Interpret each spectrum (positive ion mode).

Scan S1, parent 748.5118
peak 573.4881 I=999 C37H65O4+ loss of C2H10NO6P, peak 574.4911 I=345, peak 220.1702 I=219 C14H22NO+, peak 313.2735 I=213 C19H37O3+, peak 317.2464 I=162, peak 392.1830 I=156, peak 507.4057 I=154 C31H55O5+, peak 589.4825 I=127 C37H65O5+ loss of C2H10NO5P, peak 239.2364 I=123, peak 318.1452 I=122, peak 605.5547 I=120, peak 261.2198 I=102, peak 238.1808 I=80 C14H24NO2+, peak 304.2634 I=76 C20H34NO+, peak 336.1578 I=75 C14H27NO6P+, peak 575.4949 I=74, peak 149.1320 I=67, peak 184.0745 I=67 C5H15NO4P+, peak 161.1337 I=63 C12H17+, peak 630.4152 I=60 C33H61NO8P+ loss of C6H14O2, peak 508.4079 I=59, peak 135.1173 I=59 C10H15+
Which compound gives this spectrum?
Ion C39H75NO10P+, likely [M+H]+ of C39H74NO10P; structure open. Likely class: Glycerophospholipids. Eluted at 8.1 min.

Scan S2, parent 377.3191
peak 157.1024 I=999 C12H13+, peak 159.1178 I=614 C12H15+, peak 377.3172 I=364, peak 158.1059 I=129, peak 252.1839 I=108, peak 251.1744 I=106, peak 237.1651 I=106 C18H21+ loss of C10H20, peak 109.1054 I=91, peak 253.1931 I=84, peak 195.1196 I=82, peak 171.1185 I=81 C13H15+, peak 142.0776 I=80, peak 149.1321 I=79, peak 135.1211 I=58, peak 197.1379 I=58, peak 211.1457 I=58, peak 223.1536 I=47, peak 155.0860 I=47 C12H11+, peak 160.1159 I=46, peak 121.1047 I=45, peak 196.1269 I=44, peak 254.1989 I=44
What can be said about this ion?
The ion is C28H41+. A better scan would help confirm this. Eluted at 8.2 min.

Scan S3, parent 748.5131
peak 573.4882 I=999 C37H65O4+ loss of C2H10NO6P, peak 574.4907 I=521, peak 605.5489 I=485, peak 180.1391 I=368 C11H18NO+, peak 313.2733 I=325 C19H37O3+, peak 184.0734 I=322 C5H15NO4P+, peak 352.1527 I=265 C14H27NO7P+, peak 606.5513 I=250 C38H72NO4+ loss of CH3O6P, peak 575.4981 I=207, peak 109.1042 I=175, peak 467.3740 I=174 C28H51O5+, peak 239.2375 I=165 C16H31O+, peak 317.2475 I=160 C21H33O2+, peak 95.0884 I=116, peak 589.4844 I=114 C37H65O5+ loss of C2H10NO5P, peak 277.2168 I=106 C18H29O2+, peak 278.1156 I=101 C11H21NO5P+, peak 334.1425 I=99 C14H25NO6P+, peak 264.1336 I=98, peak 198.1484 I=98, peak 261.2231 I=96 C18H29O+, peak 243.2101 I=90
Which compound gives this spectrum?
Best ion formula, uncertain: C39H75NO10P+. Eluted at 8.2 min.

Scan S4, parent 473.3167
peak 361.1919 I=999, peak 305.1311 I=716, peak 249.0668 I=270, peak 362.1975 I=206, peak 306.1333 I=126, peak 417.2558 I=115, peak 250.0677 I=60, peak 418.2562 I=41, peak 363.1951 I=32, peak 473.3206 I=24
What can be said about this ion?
Precursor loses C4H8 to 417.2558. Ranked ion formulas (unconfirmed): C31H41N2O2+ (67% of fragment height). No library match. Eluted at 8.4 min.

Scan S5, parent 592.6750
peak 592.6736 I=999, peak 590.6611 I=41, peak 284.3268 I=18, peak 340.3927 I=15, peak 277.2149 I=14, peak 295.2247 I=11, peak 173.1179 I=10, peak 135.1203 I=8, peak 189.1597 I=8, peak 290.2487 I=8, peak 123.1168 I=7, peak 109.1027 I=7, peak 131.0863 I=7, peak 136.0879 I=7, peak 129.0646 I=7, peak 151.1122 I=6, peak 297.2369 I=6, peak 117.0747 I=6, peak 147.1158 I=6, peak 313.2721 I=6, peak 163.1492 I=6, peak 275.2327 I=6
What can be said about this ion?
Fragments with one fitting formula: 163.1492 C12H19+, 131.0863 C10H11+, 123.1168 C9H15+, 109.1027 C8H13+. Formula: undetermined. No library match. Eluted at 8.5 min.

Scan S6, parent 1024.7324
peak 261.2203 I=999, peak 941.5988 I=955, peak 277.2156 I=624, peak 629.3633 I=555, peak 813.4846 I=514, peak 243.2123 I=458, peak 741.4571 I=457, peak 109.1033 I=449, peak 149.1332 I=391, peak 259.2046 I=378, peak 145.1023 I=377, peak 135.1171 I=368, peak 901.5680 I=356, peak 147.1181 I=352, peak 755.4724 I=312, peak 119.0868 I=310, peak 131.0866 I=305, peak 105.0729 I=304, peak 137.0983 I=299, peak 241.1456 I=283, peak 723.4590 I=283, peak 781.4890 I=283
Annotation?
Fragments with one fitting formula: 149.1332 C11H17+, 147.1181 C11H15+, 145.1023 C11H13+, 135.1171 C10H15+, 131.0866 C10H11+, 119.0868 C9H11+. Formula: undetermined. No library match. Eluted at 8.7 min.

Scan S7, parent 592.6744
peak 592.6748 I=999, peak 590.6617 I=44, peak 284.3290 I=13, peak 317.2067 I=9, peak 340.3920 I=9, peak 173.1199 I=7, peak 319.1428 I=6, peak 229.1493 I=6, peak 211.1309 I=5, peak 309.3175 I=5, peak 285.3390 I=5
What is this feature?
The ion is C41H86N+. A better scan would help confirm this. Eluted at 8.7 min.

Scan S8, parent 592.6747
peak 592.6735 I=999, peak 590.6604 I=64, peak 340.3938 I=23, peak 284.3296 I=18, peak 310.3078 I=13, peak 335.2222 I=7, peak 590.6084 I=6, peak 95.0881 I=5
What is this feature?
Ranked ion formulas (unconfirmed): C41H86N+ (46% of fragment height). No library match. Eluted at 8.7 min.

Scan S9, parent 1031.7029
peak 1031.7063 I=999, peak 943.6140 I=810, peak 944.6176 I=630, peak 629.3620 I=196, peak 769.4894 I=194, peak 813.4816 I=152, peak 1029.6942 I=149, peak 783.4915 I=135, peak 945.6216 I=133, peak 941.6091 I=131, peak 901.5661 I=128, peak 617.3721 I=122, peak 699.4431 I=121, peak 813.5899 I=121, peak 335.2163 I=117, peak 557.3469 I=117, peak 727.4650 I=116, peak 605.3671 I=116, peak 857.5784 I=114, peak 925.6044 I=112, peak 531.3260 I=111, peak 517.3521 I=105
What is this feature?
Best ion formula, uncertain: C61H101NaO9P+. Another ion of the same compound would help confirm this. Eluted at 8.8 min.

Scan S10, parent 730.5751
peak 589.5546 I=999 C39H73O3+ loss of C2H8NO4P, peak 276.2672 I=484, peak 590.5648 I=482 C35H77NO3P+ loss of C6H4O4, peak 339.2912 I=450 C21H39O3+, peak 184.0752 I=225 C5H15NO4P+, peak 306.2784 I=207, peak 277.2693 I=132, peak 591.5634 I=126, peak 307.2856 I=125, peak 340.2913 I=107, peak 337.2772 I=87 C21H37O3+, peak 137.0944 I=83, peak 139.1127 I=83 C9H15O+, peak 187.1460 I=82, peak 133.1060 I=81, peak 127.1456 I=80, peak 193.1213 I=78, peak 161.1342 I=77 C12H17+, peak 294.3192 I=77, peak 169.1967 I=76 C12H25+, peak 263.2377 I=75 C18H31O+, peak 95.0868 I=71 C7H11+
Which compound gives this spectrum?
The ion is C41H81NO7P+. Likely class: Glycerophospholipids. A better scan would help confirm this. Eluted at 8.8 min.

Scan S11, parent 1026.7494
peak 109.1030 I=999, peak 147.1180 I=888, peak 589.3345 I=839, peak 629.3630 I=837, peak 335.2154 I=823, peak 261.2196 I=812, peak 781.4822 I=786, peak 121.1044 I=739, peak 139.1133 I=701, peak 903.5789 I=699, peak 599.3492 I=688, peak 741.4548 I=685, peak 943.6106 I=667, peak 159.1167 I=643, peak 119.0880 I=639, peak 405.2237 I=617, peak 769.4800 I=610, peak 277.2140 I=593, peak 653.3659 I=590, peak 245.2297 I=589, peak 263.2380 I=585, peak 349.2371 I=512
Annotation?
Best ion formula, uncertain: C61H105NO9P+. A better scan would help confirm this. Eluted at 8.9 min.

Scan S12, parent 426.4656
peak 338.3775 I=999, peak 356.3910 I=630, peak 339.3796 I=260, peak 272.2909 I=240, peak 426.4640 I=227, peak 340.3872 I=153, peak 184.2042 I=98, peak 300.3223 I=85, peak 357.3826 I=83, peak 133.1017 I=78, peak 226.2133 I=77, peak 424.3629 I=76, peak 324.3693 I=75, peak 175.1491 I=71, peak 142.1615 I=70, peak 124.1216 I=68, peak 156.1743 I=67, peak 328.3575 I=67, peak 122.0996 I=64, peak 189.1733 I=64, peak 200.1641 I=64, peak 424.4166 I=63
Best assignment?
Best ion formula, uncertain: C28H60NO+. Eluted at 9.0 min.

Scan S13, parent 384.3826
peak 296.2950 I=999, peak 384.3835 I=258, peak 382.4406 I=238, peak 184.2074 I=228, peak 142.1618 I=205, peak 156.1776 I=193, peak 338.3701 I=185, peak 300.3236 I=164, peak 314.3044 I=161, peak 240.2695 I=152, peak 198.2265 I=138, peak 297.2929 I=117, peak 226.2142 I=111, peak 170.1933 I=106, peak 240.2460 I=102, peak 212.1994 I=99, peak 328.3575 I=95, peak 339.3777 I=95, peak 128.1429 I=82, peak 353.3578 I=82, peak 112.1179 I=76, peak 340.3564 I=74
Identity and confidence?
Best ion formula, uncertain: C24H50NO2+. Eluted at 9.0 min.

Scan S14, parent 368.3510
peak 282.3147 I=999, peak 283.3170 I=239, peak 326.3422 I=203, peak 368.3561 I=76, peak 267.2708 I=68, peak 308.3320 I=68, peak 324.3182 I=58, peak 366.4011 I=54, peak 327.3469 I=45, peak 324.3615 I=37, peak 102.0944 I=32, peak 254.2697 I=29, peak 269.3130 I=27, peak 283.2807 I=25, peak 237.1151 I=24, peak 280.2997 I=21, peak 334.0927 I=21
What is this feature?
The ion is C23H46NO2+. A better scan would help confirm this. Eluted at 9.1 min.

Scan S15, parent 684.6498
peak 282.2788 I=999 C18H36NO+, peak 264.2681 I=437 C18H34N+, peak 300.2878 I=413, peak 666.6405 I=318 C42H84NO4+ loss of H2O, peak 265.2548 I=199 C18H33O+, peak 283.2817 I=187, peak 667.6431 I=148, peak 252.2681 I=125, peak 648.6261 I=104, peak 301.2922 I=77, peak 384.3820 I=61, peak 318.3008 I=60 C18H40NO3+, peak 649.6336 I=57, peak 270.2785 I=54, peak 668.6441 I=45, peak 630.6163 I=43, peak 684.6473 I=38 C42H86NO5+ (precursor), peak 266.2558 I=26, peak 426.3891 I=24, peak 650.6359 I=22, peak 254.2887 I=20
Annotation?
Ion C42H86NO5+, likely [M+H]+ of C42H85NO5; structure open. A better scan would help confirm this. Eluted at 9.2 min.

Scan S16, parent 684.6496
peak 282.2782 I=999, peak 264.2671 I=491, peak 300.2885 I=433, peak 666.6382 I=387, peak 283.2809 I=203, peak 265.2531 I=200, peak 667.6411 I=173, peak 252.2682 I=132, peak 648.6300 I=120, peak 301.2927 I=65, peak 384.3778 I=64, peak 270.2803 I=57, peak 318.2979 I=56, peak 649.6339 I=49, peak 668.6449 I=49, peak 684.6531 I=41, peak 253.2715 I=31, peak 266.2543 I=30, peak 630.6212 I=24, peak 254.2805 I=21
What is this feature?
The ion is C42H86NO5+. A better scan would help confirm this. Eluted at 9.2 min.

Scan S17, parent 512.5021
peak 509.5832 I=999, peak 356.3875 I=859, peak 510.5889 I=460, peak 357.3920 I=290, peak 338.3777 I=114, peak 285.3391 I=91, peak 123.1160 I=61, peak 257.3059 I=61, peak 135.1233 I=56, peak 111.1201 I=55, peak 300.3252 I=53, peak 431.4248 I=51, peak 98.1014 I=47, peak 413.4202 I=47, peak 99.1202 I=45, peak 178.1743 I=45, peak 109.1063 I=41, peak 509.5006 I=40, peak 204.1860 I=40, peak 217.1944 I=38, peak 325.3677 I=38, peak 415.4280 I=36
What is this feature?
The ion is C32H66NO3+. A better scan would help confirm this. Much of the strong signal is not assigned to this ion. Eluted at 9.4 min.

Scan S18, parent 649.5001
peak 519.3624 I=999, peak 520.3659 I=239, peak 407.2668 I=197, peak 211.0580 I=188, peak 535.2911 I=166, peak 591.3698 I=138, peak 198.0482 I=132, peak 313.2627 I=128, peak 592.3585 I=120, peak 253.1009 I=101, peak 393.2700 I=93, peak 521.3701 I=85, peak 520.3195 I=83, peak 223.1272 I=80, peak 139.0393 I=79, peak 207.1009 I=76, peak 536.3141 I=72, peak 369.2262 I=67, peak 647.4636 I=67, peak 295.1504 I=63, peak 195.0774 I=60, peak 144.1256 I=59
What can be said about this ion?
Best ion formula, uncertain: C37H70NaO7+. A better scan would help confirm this. Eluted at 9.4 min.

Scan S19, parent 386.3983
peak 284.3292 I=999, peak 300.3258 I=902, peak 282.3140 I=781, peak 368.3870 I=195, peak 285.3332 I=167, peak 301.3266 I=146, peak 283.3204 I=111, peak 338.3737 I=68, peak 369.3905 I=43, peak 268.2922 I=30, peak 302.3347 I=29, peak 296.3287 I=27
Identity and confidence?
Best ion formula, uncertain: C24H52NO2+. Another ion of the same compound would help confirm this. Eluted at 9.4 min.

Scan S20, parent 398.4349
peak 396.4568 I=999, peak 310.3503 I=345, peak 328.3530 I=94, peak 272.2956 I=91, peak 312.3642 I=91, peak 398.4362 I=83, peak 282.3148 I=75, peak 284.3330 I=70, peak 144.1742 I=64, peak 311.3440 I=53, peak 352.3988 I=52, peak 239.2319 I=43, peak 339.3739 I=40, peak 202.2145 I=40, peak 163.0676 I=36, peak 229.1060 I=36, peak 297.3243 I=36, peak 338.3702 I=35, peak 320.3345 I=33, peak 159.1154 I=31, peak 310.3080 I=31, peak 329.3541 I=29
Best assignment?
Best ion formula, uncertain: C26H56NO+. A better scan would help confirm this. Much of the strong signal is not assigned to this ion. Eluted at 9.5 min.

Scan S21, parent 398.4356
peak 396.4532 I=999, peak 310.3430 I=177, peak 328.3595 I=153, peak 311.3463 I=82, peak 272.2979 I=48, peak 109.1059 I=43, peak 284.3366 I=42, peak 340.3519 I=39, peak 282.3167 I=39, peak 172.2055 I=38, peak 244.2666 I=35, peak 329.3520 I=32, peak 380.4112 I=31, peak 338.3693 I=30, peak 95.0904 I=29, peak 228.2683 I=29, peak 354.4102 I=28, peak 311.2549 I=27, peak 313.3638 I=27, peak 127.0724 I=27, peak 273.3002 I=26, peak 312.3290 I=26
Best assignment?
Best ion formula, uncertain: C26H56NO+. A better scan would help confirm this. Much of the strong signal is not assigned to this ion. Eluted at 9.5 min.

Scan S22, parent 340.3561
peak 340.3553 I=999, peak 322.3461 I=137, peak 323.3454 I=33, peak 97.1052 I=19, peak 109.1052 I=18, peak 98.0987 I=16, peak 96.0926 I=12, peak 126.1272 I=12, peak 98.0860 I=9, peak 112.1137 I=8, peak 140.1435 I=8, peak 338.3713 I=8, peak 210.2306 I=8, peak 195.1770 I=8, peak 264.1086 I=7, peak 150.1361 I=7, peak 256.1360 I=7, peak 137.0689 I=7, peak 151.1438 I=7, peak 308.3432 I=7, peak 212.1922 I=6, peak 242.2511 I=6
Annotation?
Fragments with one fitting formula: 140.1435 C9H18N+, 112.1137 C7H14N+. Formula: undetermined. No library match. Eluted at 9.5 min.

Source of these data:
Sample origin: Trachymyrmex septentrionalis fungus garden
MS platform: maXis
Time: day 4
Extract: dichloromethane:methanol 2:1
Material: fungus garden
Treatment: PBS control
Study: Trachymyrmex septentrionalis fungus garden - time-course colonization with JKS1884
